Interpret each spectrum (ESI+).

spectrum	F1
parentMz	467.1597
- 83.0497   328 C5H7O+
- 98.9846   68 H4O4P+
- 151.0154   186 C4H8O4P+
- 175.0155   278 C6H8O4P+
- 181.0259   999 C5H10O5P+
- 219.1015   144 C13H15O3+
- 231.0776   99
- 313.1194   118
- 355.0340   278
- 411.0964   305
$$$$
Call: Ion formula probably C19H33O9P2+. Estimated probability 0.51.

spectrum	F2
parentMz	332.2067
- 76.0399   513 C2H6NO2+
- 83.0496   95 C5H7O+
- 85.0654   534 C5H9O+
- 99.0809   106 C6H11O+
- 109.1014   183 C8H13+
- 111.0809   404 C7H11O+
- 118.0866   129 C5H12NO2+
- 119.0856   121 C9H11+
- 135.8207   82
- 159.0657   92 C7H11O4+
- 162.1375   92
- 185.1326   123 C14H17+
- 216.1383   113 C14H18NO+
- 217.0162   332
- 217.0288   937
- 221.1536   137 C14H21O2+
- 225.9597   88
- 232.1180   386 C10H18NO5+
- 244.1327   999
- 245.1371   92
- 278.7238   82
- 303.0823   127
$$$$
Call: Ion formula probably C16H30NO6+. Estimated probability 0.55.
Ranked candidates for C16H26O6 [M+NH4]+: 0.21 bis(oxolan-2-ylmethyl) hexanedioate, O=C(CCCCC(=O)OCC1CCCO1)OCC1CCCO1; 0.79 other

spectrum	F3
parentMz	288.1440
- 58.0659   177 C3H8N+
- 68.0502   292 C4H6N+
- 79.0549   532 C6H7+
- 81.0706   75 C6H9+
- 82.0658   335 C5H8N+
- 95.0861   174 C7H11+
- 98.0604   42 C5H8NO+
- 106.0866   90 C4H12NO2+
- 107.0859   999 C8H11+
- 108.0891   61
- 114.0553   353 C5H8NO2+
- 115.0395   42 C5H7O3+
- 115.0868   46
- 123.0805   166 C8H11O+
- 124.1122   821 C8H14N+
- 125.0967   52 C8H13O+
- 152.1073   137 C9H14NO+
- 170.1176   867 C9H16NO2+
- 184.1694   63
- 224.1768   75
- 288.1439   745 precursor
$$$$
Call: Ion C13H22NO6+, likely [M+H]+ of C13H21NO6; structure open. Class: Carboxylic acids and derivatives. Estimated probability 0.86.

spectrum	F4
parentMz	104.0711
- 58.0659   999 C3H8N+
- 86.0606   70 C4H8NO+
- 104.0710   168 precursor
$$$$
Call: Likely 3-aminoisobutanoic acid, CC(CN)C(=O)O (C4H9NO2, [M+H]+). Estimated probability 0.70.
Ranked candidates for C4H9NO2 [M+H]+: 0.70 3-aminoisobutanoic acid, CC(CN)C(=O)O; 0.30 other

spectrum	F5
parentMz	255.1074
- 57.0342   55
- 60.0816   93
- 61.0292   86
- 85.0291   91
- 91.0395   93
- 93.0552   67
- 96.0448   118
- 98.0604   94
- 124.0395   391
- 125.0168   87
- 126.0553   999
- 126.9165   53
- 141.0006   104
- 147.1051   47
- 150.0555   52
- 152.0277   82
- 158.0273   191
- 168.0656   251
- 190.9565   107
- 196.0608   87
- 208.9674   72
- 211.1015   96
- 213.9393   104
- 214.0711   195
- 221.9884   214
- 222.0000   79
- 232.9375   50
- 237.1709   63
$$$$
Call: Fragments with one fitting formula: 126.0553 C6H8NO2+, 124.0395 C6H6NO2+, 98.0604 C5H8NO+, 96.0448 C5H6NO+, 93.0552 C3H9O3+, 91.0395 C3H7O3+, 85.0291 C4H5O2+, 61.0292 C2H5O2+, 60.0816 C3H10N+, 57.0342 C3H5O+.

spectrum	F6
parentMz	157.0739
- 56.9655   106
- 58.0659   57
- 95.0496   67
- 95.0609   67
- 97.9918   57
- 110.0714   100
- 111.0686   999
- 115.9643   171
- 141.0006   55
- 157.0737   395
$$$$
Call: Losses from the precursor: CH2O2 to 111.0686. Fragments with one fitting formula: 110.0714 C5H8N3+, 95.0609 C5H7N2+, 95.0496 C6H7O+.

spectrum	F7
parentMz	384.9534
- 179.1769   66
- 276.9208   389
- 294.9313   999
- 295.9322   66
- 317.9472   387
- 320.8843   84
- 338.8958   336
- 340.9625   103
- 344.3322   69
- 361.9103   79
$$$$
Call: Reads as inorganic or metal-containing ion. Estimated probability 0.65.

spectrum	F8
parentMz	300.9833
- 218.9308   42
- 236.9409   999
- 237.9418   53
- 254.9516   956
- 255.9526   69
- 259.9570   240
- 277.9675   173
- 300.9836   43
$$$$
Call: Reads as inorganic or metal-containing ion. Estimated probability 0.80.

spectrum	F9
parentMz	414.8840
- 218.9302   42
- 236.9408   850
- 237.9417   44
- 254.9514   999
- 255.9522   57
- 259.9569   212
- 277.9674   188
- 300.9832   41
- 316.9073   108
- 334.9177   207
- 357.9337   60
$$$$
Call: Reads as inorganic or metal-containing ion. Estimated probability 0.80.
